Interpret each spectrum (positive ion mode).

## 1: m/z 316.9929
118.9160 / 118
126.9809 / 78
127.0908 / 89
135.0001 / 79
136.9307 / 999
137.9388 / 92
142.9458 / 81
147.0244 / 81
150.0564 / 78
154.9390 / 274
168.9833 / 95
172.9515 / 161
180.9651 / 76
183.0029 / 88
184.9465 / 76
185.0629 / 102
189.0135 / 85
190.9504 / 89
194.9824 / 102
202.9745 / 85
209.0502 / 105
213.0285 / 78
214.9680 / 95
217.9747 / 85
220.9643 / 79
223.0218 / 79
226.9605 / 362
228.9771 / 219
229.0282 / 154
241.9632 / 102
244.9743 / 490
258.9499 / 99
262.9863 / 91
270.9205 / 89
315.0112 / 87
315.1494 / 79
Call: Likely inorganic or metal-containing ion. It comes off at 20 s.

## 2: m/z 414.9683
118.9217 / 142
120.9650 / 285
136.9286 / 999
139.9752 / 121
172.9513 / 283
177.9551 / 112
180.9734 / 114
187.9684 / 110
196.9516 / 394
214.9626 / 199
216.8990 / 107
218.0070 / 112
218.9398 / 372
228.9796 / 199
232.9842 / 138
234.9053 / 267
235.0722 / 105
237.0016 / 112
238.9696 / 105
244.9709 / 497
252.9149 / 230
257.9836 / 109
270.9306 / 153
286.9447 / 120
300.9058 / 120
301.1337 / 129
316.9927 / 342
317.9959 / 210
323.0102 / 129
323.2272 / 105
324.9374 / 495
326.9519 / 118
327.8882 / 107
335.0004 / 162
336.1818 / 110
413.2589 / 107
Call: Likely inorganic or metal-containing ion. It comes off at 21 s.

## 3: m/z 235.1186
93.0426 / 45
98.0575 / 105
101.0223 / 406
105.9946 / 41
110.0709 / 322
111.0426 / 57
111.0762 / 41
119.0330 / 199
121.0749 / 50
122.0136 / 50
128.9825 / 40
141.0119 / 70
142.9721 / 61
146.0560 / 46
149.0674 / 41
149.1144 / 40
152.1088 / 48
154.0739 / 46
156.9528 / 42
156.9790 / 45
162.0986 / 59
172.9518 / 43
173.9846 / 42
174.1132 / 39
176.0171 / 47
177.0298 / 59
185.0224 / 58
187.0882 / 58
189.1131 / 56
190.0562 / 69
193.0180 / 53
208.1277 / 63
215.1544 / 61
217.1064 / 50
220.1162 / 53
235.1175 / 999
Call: [M+H]+ of C11H14N4O2; best candidate, uncertain: Cyclo(his-pro), O=C1C(Cc2cnc[nH]2)N=C(O)C2CCCN12. It comes off at 26 s.

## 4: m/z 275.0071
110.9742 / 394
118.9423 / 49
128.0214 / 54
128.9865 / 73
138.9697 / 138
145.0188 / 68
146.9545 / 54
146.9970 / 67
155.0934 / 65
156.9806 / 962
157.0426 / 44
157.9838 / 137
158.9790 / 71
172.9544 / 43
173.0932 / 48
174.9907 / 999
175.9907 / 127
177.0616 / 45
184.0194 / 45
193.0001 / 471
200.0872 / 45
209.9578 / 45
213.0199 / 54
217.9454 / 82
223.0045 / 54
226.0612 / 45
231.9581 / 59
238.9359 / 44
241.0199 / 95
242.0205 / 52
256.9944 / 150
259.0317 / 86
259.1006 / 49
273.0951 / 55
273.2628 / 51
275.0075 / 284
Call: Likely metal adduct ion. It comes off at 26 s.

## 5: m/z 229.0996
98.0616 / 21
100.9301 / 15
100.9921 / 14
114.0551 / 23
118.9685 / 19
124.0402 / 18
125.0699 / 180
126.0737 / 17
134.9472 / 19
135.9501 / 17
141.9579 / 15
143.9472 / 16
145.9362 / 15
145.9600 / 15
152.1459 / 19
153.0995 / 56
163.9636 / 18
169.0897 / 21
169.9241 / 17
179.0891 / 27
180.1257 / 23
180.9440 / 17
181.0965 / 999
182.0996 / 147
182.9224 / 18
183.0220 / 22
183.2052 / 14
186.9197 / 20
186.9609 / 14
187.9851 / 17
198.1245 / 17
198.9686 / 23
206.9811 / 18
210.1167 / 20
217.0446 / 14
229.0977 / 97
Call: Tentatively cyclo(methionylpropyl), CSCCC1NC(=O)C2CCCN2C1=O or a related isomer (C10H16N2O2S, [M+H]+). It comes off at 160 s.
Peak assignments: m/z 229.0977 C10H17N2O2S+ precursor; m/z 181.0965 C9H13N2O2+ (loss of CH4S); m/z 125.0699 C6H9N2O+
Chance of each structure for C10H16N2O2S [M+H]+: cyclo(methionylpropyl), CSCCC1NC(=O)C2CCCN2C1=O (0.56); something else (0.44)

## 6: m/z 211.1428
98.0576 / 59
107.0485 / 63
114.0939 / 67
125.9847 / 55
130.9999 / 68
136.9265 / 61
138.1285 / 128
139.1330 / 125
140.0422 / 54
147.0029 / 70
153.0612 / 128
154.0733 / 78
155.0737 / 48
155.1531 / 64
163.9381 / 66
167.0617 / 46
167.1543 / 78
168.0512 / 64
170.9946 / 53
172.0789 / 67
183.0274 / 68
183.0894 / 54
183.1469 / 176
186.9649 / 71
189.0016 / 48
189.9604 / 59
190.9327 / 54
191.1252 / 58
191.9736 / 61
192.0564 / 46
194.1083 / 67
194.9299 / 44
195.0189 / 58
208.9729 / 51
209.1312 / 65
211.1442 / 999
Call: Best ion formula, uncertain: C11H19N2O2+. It comes off at 185 s.

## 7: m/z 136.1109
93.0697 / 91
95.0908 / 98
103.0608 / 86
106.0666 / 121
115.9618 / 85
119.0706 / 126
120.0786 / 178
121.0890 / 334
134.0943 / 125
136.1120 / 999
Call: The ion is C9H14N+. It comes off at 655 s.

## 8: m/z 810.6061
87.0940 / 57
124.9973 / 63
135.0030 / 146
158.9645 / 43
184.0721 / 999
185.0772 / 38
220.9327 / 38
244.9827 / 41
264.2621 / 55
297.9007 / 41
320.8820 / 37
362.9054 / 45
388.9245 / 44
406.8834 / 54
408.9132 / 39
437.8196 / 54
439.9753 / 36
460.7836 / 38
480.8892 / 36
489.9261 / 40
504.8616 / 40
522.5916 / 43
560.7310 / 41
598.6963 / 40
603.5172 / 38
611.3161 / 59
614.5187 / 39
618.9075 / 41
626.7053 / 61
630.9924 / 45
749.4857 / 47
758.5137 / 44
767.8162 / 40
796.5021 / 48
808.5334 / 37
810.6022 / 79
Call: Ion C46H85NO8P+, likely [M+H]+ of C46H84NO8P; structure open. Class: Glycerophospholipids. It comes off at 728 s.
Peak assignments: m/z 810.6022 C46H85NO8P+ precursor; m/z 244.9827 C8H6O7P+; m/z 184.0721 C5H15NO4P+

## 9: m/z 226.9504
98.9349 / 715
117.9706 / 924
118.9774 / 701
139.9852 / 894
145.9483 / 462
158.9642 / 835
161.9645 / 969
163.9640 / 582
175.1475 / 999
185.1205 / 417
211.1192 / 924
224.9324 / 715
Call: Likely inorganic or metal-containing ion. It comes off at 800 s.

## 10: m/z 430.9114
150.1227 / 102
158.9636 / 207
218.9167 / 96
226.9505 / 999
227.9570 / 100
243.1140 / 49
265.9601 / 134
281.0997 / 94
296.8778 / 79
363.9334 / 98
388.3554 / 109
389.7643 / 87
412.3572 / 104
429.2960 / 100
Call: Likely inorganic or metal-containing ion. It comes off at 803 s.

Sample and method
Organism or sample type: Actinomyces naeslundii
MS platform: maXis
Material: bacterial culture extract
Time: 24 h
Medium: SHI medium
Title: Actinomyces naeslundi oral isolate
